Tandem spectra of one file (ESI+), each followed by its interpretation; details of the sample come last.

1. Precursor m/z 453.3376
{57.070;27[C4H9+] 59.050;44[C3H7O+] 69.070;9[C5H9+] 71.086;31[C5H11+] 81.070;10[C6H9+] 83.086;10[C6H11+] 85.101;18[C6H13+] 89.060;40 95.086;15[C7H11+] 103.075;54[C5H11O2+] 107.085;7[C8H11+] 109.101;9[C8H13+] 121.101;10[C9H13+] 133.086;22 135.081;6[C9H11O+] 147.102;15[C7H15O3+] 177.113;6 187.111;11[C13H15O+] 221.116;8[C13H17O3+] 253.164;14 325.252;14[C23H33O+] 340.276;97[C24H36O+•] 341.280;24 407.333;7[C29H43O+] 417.316;7[C30H41O+] 435.323;18[C30H43O2+] 436.328;6 453.337;100[precursor]}
Interpretation: The ion is C30H45O3+. A better scan would help confirm this. It comes off at 5.2 min.

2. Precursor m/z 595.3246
{57.070;31[C4H9+] 71.013;9[C3H3O2+] 89.023;43[C3H5O3+] 98.984;8[H4O4P+] 99.008;72[C4H3O3+] 100.011;3 117.018;9[C4H5O4+] 134.984;3 145.086;5[C7H13O3+] 152.995;21[C3H6O5P+] 155.070;10[C8H11O3+] 162.979;19[C4H4O5P+] 173.081;6[C8H13O4+] 180.990;100[C4H6O6P+] 181.993;4 199.000;4[C4H8O7P+] 229.143;2 237.052;11[C8H14O6P+] 253.047;4[C8H14O7P+] 278.990;3 293.114;4 311.125;2 353.064;4[C12H18O10P+] 409.126;8[C16H26O10P+] 447.347;3 465.188;2}
Interpretation: Ion formula probably C28H52O11P+. It comes off at 5.2 min.

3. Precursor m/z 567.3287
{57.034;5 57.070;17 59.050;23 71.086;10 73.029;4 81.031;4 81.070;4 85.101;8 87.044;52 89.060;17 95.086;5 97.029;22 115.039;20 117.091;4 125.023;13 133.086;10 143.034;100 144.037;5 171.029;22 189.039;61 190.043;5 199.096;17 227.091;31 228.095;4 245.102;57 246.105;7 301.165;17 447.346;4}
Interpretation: By mass alone: 115.039 C5H7O3+, 89.060 C4H9O2+, 87.044 C4H7O2+, 85.101 C6H13+, 71.086 C5H11+, 59.050 C3H7O+, 57.070 C4H9+. Candidate ion formulas, none certain: C27H52O10P+ 0.12; C34H47O7+ 0.10. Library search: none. It comes off at 5.2 min.

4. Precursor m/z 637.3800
{57.070;20[C4H9+] 59.061;100[C2H7N2+] 69.070;4[C5H9+] 71.086;19[C5H11+] 73.029;5[C3H5O2+] 81.070;4[C6H9+] 83.086;4 85.101;12[C6H13+] 87.044;21[C4H7O2+] 89.060;37[C4H9O2+] 93.070;4[C7H9+] 95.086;12[C7H11+] 101.071;5[C4H9N2O+] 107.086;4 109.101;9[C8H13+] 111.117;3 117.091;3 125.096;3 133.086;23[C6H13O3+] 133.102;3 135.117;3 149.060;4[C9H9O2+] 159.117;3 177.113;4[C8H17O4+] 180.989;4 201.113;3 295.263;10[C19H35O2+] 411.359;4}
Interpretation: Ion formula probably C30H58N2O10P+. This ion alone may not settle the call. It comes off at 5.2 min.

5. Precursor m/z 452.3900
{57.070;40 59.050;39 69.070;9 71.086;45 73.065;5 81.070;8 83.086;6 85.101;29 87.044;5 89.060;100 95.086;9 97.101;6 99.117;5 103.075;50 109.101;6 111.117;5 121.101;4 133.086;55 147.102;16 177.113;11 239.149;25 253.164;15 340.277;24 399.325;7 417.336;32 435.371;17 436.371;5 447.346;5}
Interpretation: Ion formula probably C31H50NO+. This ion alone may not settle the call. Much of the strong signal is not assigned to this ion. It comes off at 5.2 min.

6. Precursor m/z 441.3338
{69.068;4 81.068;4 95.083;8 95.090;3 107.083;3 109.099;7 119.083;3 121.099;5 123.114;4 133.098;3 135.078;4 135.114;3 137.130;4 149.130;3 159.114;3 175.109;3 191.140;3 285.184;15[C19H25O2+] 299.198;3 327.266;4[C23H35O+] 340.277;10[C24H36O+•] 341.283;12[C24H37O+] 353.285;5[C25H37O+] 381.315;3 405.315;4 423.326;100[C29H43O2+] 424.329;33 441.335;43[precursor]}
Interpretation: The ion is C29H45O3+. A better scan would help confirm this. It comes off at 5.2 min.

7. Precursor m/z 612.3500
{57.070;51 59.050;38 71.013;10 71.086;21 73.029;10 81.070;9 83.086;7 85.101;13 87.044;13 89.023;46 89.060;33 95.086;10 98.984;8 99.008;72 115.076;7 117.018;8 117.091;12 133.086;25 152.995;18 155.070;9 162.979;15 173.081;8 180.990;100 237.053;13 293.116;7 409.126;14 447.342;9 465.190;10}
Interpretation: By mass alone: 99.008 C4H3O3+, 95.086 C7H11+, 89.060 C4H9O2+, 89.023 C3H5O3+, 87.044 C4H7O2+, 85.101 C6H13+, 83.086 C6H11+, 81.070 C6H9+, 73.029 C3H5O2+, 71.086 C5H11+, 71.013 C3H3O2+, 59.050 C3H7O+, 57.070 C4H9+. Candidate ion formulas, none certain: C28H55NO11P+ 0.29. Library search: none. It comes off at 5.2 min.

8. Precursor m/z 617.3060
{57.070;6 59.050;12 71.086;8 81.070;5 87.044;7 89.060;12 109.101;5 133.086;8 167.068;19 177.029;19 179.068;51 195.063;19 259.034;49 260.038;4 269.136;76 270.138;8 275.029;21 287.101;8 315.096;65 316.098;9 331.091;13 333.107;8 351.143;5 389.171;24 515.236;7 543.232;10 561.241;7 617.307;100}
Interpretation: By mass alone: 109.101 C8H13+, 89.060 C4H9O2+, 87.044 C4H7O2+, 81.070 C6H9+, 71.086 C5H11+, 59.050 C3H7O+, 57.070 C4H9+. No confident formula. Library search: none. It comes off at 5.2 min.

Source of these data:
Organism or sample type: Homo sapiens
Mass spectrometer: Q Exactive
Method: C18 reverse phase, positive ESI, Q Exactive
Time: day 1
Extract: ethanol-water (9:1)
Material: arm skin swab
Keywords: SEED, untargeted metabolomics, fecal
